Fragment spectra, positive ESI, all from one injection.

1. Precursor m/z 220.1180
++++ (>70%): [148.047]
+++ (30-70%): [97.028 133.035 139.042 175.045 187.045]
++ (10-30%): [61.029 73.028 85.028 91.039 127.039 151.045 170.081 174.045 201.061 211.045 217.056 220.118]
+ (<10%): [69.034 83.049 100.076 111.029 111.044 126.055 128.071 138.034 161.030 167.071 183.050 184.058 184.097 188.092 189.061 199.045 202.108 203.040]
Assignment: Tentative composition C9H18NO5+. Much of the strong signal is not assigned to this ion. RT = 4.7 min

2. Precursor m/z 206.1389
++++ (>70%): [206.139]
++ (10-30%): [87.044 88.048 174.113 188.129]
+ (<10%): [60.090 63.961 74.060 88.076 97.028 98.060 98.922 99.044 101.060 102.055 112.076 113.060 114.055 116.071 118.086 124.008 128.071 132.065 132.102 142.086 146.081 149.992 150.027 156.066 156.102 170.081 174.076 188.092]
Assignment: C9H20NO4+; most likely C9H19NO4 as [M+H]+. No structure assigned. (p = 0.86). RT = 3.1 min.
Peak formulas, by exact mass: 74.060 C3H8NO+ (loss of C6H12O3); 87.044 C4H7O2+ (loss of C5H13NO2); 88.076 C4H10NO+ (loss of C5H10O3); 97.028 C5H5O2+ (loss of C4H15NO2); 98.060 C5H8NO+ (loss of C4H12O3); 99.044 C5H7O2+ (loss of C4H13NO2); 101.060 C5H9O2+ (loss of C4H11NO2); 102.055 C4H8NO2+ (loss of C5H12O2); 112.076 C6H10NO+ (loss of C3H10O3); 113.060 C6H9O2+ (loss of C3H11NO2); 116.071 C5H10NO2+ (loss of C4H10O2); 118.086 C5H12NO2+ (loss of C4H8O2); 128.071 C6H10NO2+ (loss of C3H10O2); 132.065 C5H10NO3+ (loss of C4H10O); 132.102 C6H14NO2+ (loss of C3H6O2); 142.086 C7H12NO2+ (loss of C2H8O2); 146.081 C6H12NO3+ (loss of C3H8O); 156.102 C8H14NO2+ (loss of CH6O2); 174.113 C8H16NO3+ (loss of CH4O); 188.129 C9H18NO3+ (loss of H2O); 206.139 C9H20NO4+ (precursor)

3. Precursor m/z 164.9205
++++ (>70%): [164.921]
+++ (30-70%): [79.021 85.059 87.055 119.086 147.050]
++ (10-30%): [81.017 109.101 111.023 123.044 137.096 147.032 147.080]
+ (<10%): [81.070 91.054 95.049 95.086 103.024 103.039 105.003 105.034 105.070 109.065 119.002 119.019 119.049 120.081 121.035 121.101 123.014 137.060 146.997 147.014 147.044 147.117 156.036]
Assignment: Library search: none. No formula scored well. RT = 3.5 min

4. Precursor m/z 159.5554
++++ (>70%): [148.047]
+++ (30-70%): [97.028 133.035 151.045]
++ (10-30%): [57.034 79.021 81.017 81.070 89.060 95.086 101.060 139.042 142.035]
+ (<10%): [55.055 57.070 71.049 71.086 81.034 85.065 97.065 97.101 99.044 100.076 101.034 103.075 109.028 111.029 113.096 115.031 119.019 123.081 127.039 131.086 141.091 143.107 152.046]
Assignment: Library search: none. No formula scored well. RT = 3.2 min

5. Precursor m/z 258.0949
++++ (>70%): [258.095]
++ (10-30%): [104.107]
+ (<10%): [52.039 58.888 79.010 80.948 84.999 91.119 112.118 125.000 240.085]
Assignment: Tentative composition C9H17NNaO6+. This ion alone may not settle the call. (p = 0.61). RT = 3.6 min.
Peak formulas, by exact mass: 104.107 C5H14NO+ (loss of C4H3NaO5); 240.085 C9H15NNaO5+ (loss of H2O); 258.095 C9H17NNaO6+ (precursor)

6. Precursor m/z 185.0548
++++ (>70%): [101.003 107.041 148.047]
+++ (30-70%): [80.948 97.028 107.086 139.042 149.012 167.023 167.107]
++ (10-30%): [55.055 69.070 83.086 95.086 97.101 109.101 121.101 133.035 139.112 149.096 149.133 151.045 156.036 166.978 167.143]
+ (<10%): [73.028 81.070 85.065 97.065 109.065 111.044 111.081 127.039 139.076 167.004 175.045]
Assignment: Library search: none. No formula scored well. Small ions: 127.039 C6H7O3+, 111.044 C6H7O2+, 97.028 C5H5O2+, 85.065 C5H9O+, 73.028 C3H5O2+, 55.055 C4H7+. RT = 2.4 min

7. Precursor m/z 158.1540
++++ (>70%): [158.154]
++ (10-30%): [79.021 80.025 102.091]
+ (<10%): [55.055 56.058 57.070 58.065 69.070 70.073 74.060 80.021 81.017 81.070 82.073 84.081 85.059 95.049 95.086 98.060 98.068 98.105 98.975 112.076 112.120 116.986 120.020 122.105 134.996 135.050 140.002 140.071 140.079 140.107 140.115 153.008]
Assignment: C9H20NO+; most likely C9H19NO as [M+H]+. No structure assigned. RT = 4.5 min

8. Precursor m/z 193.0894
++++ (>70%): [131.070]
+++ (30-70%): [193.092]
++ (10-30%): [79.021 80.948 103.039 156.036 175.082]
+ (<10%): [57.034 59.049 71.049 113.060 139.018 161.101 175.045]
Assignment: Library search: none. Formula candidates: C8H17O3S+ (53% of fragment height). Top candidate: [M+H]+ of C8H16O3S. Assuming C8H17O3S+: peaks explained: 131.070 C6H11O3+, 113.060 C6H9O2+, 103.039 C4H7O3+, 79.021 C2H7OS+, 71.049 C4H7O+, 59.049 C3H7O+, 57.034 C3H5O+. RT = 3.0 min

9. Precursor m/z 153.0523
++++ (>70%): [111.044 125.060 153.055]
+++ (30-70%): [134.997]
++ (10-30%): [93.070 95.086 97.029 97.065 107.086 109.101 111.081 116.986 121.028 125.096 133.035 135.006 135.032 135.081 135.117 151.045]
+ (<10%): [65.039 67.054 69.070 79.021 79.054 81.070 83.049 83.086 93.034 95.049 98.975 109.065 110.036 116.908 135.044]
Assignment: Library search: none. No formula scored well. Small ions: 111.044 C6H7O2+, 97.065 C6H9O+, 97.029 C5H5O2+, 83.049 C5H7O+, 81.070 C6H9+, 69.070 C5H9+, 67.054 C5H7+. RT = 2.7 min

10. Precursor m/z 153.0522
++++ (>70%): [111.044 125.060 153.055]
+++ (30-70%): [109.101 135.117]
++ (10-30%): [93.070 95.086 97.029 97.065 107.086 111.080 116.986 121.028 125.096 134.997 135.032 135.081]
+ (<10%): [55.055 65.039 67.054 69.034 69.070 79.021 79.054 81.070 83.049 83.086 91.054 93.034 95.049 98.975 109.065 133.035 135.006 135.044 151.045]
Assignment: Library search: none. No formula scored well. Small ions: 111.044 C6H7O2+, 97.065 C6H9O+, 97.029 C5H5O2+, 83.049 C5H7O+, 81.070 C6H9+, 69.070 C5H9+. RT = 3.7 min

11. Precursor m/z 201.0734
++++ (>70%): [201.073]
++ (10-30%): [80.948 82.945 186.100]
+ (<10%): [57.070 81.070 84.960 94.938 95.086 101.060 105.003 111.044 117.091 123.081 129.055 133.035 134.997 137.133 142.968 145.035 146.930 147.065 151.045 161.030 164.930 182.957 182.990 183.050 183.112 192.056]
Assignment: Tentative composition C7H14NaO5+. This scan alone may not settle the call. RT = 2.6 min

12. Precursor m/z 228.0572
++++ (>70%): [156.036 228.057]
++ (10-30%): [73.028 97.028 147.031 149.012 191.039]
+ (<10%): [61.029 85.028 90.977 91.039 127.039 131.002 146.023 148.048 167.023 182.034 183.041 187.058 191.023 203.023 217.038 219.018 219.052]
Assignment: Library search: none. No formula scored well. Small ions: 91.039 C3H7O3+. RT = 2.2 min

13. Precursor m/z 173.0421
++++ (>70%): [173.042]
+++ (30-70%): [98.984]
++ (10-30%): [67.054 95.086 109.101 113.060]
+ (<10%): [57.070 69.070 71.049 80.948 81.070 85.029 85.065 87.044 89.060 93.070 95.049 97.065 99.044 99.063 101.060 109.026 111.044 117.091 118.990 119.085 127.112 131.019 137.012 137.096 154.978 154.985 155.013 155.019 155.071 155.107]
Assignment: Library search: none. No formula scored well. Neutral losses: CH2O2 + H2O to 109.026. Small ions: 101.060 C5H9O2+, 89.060 C4H9O2+, 87.044 C4H7O2+, 71.049 C4H7O+. Possible markers: 89.060 (polyethylene glycol unit). RT = 4.7 min

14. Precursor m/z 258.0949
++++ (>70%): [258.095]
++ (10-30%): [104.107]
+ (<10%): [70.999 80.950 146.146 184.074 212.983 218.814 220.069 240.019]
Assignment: [M+Na]+ of C9H17NO6; a weak lead is Methyl 2-acetamido-2-deoxy-glucopyranoside, COC1OC(CO)C(O)C(O)C1NC(C)=O or something close to it. This ion alone may not settle the call. (p = 0.57). RT = 4.4 min.
Peak formulas, by exact mass: 104.107 C5H14NO+ (loss of C4H3NaO5); 184.074 C9H12O4+•; 258.095 C9H17NNaO6+ (precursor)

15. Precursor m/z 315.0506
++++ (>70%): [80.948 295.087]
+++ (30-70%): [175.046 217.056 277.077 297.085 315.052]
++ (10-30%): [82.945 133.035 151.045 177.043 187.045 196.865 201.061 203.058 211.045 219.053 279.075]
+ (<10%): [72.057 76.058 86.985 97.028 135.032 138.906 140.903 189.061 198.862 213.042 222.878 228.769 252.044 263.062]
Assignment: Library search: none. No formula scored well. Neutral losses: HCl to 279.075. Small ions: 97.028 C5H5O2+. RT = 3.8 min

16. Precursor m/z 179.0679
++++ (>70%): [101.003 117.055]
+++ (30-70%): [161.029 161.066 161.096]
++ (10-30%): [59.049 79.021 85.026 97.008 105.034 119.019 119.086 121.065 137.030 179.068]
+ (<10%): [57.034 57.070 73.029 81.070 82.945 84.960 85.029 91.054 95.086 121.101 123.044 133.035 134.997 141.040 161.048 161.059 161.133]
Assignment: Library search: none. No formula scored well. Small ions: 123.044 C7H7O2+, 117.055 C5H9O3+, 95.086 C7H11+, 85.029 C4H5O2+, 81.070 C6H9+, 59.049 C3H7O+, 57.070 C4H9+, 57.034 C3H5O+. RT = 3.4 min

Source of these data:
Source given for the study: environmental samples
Preparation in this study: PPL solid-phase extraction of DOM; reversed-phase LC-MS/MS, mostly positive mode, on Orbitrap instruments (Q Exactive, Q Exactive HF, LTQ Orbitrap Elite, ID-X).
Material: algae extract 45% in marine DOM
Extract: PPL solid-phase extraction
Method: laboratory 24
Title: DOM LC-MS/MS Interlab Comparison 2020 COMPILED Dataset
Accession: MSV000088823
